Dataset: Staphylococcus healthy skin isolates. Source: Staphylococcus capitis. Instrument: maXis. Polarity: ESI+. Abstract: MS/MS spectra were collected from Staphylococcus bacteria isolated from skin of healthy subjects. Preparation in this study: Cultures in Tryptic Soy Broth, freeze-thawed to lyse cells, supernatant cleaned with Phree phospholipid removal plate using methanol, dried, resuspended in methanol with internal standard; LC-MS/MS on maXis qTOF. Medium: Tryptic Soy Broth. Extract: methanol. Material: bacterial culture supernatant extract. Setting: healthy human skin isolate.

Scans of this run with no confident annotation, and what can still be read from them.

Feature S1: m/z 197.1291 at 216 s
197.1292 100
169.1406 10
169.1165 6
Tentative composition C10H17N2O2+. A better scan would help confirm this.

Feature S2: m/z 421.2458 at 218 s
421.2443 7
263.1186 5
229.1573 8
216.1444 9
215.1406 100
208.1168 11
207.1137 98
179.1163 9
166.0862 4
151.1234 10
Ion C21H33N4O5+, likely [M+H]+ of C21H32N4O5; structure open.
Peaks: 421.2443 C21H33N4O5+ (precursor); 229.1573 C16H21O+; 207.1137 C11H15N2O2+; 179.1163 C10H15N2O+; 151.1234 C9H15N2+

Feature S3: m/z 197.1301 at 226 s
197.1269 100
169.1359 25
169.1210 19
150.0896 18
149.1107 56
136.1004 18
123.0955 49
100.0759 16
Tentative composition C10H17N2O2+. A better scan would help confirm this.

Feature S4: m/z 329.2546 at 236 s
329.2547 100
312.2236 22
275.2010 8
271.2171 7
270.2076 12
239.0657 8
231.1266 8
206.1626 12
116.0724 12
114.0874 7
The ion is C16H33N4O3+. A better scan would help confirm this.

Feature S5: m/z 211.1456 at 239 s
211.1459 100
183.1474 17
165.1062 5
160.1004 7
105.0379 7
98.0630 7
Ion C11H19N2O2+, likely [M+H]+ of C11H18N2O2; structure open. A better scan would help confirm this.
Ranked candidates for C11H18N2O2 [M+H]+: Cyclo(proline-leucine), CC(C)CC1NC(=O)C2CCCN2C1=O, p=28%; CCCCC1NC(=O)C2CCCN2C1=O, p=5%; not listed, p=67%
Peaks: 211.1459 C11H19N2O2+ (precursor); 183.1474 C10H19N2O+ (CO lost)

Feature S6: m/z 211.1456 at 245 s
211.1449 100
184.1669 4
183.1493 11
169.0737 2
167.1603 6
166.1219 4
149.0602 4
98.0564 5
The ion is C11H19N2O2+. A better scan would help confirm this.

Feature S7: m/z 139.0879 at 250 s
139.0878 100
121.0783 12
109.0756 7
The ion is C7H11N2O+. A better scan would help confirm this.

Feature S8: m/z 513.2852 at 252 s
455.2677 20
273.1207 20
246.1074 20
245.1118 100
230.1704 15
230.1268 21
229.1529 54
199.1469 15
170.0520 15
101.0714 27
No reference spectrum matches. No confident formula. Small ions: 101.0714 C4H9N2O+.

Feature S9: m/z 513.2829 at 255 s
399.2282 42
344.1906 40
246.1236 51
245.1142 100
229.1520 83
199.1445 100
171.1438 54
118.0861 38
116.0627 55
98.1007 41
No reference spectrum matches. No confident formula. Small ions: 118.0861 C5H12NO2+.

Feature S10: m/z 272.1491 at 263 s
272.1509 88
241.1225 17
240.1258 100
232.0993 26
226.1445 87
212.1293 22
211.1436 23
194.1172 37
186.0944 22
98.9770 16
Tentative composition C13H22NO5+. A better scan would help confirm this. Some main peaks are unassigned, so the spectrum may be mixed.

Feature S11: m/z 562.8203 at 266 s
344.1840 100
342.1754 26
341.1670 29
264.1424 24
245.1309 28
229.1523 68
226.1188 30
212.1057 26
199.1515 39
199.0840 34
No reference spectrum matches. No confident formula.

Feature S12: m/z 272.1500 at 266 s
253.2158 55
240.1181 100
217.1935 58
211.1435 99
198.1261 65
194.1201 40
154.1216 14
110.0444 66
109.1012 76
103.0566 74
Tentative composition C13H22NO5+. A better scan would help confirm this.

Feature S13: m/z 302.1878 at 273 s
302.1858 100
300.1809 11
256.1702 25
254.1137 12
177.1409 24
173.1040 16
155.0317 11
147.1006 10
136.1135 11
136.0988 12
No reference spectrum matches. No confident formula. Small ions: 136.1135 C9H14N+.

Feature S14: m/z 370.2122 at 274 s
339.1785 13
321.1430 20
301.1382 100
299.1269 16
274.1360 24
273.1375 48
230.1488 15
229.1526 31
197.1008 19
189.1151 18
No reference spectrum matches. Tentative formulas, best first: C21H28N3O3+ 0.26.

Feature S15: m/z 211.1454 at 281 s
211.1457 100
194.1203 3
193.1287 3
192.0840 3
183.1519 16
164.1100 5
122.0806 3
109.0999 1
The ion is C11H19N2O2+. A better scan would help confirm this.

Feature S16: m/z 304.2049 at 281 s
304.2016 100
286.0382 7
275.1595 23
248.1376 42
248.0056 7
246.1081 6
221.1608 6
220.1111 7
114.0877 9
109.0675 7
Tentative composition C17H26N3O2+. A better scan would help confirm this.

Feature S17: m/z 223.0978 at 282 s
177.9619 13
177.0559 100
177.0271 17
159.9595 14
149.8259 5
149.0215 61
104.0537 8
Likely Diethyl phthalate, CCOC(=O)c1ccccc1C(=O)OCC (C12H14O4, [M+H]+). A better scan would help confirm this.
Ranked candidates for C12H14O4 [M+H]+: Diethyl phthalate, CCOC(=O)c1ccccc1C(=O)OCC, p=85%; not listed, p=15%
Peaks: 177.0559 C10H9O3+ (C2H6O lost); 149.0215 C8H5O3+ (C4H10O lost)

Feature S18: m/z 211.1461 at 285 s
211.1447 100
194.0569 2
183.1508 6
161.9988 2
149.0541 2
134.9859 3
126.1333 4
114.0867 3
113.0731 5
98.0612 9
The ion is C11H19N2O2+. A better scan would help confirm this.

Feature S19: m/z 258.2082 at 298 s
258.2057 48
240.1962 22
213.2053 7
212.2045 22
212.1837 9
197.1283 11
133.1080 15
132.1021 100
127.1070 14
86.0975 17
Ion C14H28NO3+, likely [M+H]+ of C14H27NO3; structure open. A better scan would help confirm this.
Peaks: 258.2057 C14H28NO3+ (precursor); 240.1962 C14H26NO2+ (H2O lost); 132.1021 C6H14NO2+; 86.0975 C5H12N+

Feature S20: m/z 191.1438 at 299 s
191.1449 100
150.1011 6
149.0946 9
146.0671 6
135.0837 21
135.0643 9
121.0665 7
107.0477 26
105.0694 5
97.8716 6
Tentative composition C13H19O+. A better scan would help confirm this.

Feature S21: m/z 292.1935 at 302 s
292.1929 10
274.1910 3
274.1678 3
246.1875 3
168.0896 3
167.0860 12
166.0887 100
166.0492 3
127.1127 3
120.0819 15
Tentative composition C17H26NO3+. A better scan would help confirm this. Some main peaks are unassigned, so the spectrum may be mixed.

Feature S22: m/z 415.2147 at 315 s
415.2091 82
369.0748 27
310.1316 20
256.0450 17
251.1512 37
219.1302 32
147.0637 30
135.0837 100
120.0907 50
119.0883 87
Tentative composition C24H31O6+. A better scan would help confirm this. Some main peaks are unassigned, so the spectrum may be mixed.

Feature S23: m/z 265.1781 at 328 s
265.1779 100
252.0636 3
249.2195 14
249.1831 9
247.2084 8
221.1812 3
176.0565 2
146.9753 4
Tentative composition C14H26NaO3+. This ion alone may not settle the call.

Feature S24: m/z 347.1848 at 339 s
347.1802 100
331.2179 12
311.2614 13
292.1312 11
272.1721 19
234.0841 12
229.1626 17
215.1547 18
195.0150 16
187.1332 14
Tentative composition C18H28NaO5+. This ion alone may not settle the call.

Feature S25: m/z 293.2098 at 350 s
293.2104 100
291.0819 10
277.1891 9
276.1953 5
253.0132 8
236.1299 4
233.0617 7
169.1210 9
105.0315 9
Tentative composition C18H29O3+. A better scan would help confirm this.

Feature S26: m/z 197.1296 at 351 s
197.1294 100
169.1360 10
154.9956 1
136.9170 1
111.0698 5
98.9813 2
Tentative composition C10H17N2O2+. A better scan would help confirm this.

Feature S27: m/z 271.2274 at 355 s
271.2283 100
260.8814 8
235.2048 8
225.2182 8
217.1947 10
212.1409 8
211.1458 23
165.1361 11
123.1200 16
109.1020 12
Tentative composition C16H31O3+. A better scan would help confirm this.

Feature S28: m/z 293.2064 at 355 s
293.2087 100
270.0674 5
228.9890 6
Tentative composition C16H30NaO3+. This ion alone may not settle the call.

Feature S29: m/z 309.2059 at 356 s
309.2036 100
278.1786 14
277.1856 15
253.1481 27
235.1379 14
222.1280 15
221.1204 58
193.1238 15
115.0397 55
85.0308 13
Tentative composition C18H29O4+. A better scan would help confirm this.

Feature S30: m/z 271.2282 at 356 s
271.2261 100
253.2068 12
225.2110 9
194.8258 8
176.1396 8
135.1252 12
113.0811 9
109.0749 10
Tentative composition C16H31O3+. A better scan would help confirm this.

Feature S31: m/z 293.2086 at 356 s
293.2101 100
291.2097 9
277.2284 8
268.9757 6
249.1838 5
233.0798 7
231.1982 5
Tentative composition C18H29O3+. A better scan would help confirm this.

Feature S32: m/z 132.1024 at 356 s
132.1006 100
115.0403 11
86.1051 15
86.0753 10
Tentative composition C6H14NO2+.

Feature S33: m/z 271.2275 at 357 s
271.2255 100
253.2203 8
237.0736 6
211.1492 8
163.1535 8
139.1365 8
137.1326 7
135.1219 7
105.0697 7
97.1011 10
Tentative composition C16H31O3+. A better scan would help confirm this.

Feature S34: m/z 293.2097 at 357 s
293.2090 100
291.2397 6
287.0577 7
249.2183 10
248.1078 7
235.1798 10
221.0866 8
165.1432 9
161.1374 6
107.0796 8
Tentative composition C18H29O3+. A better scan would help confirm this.
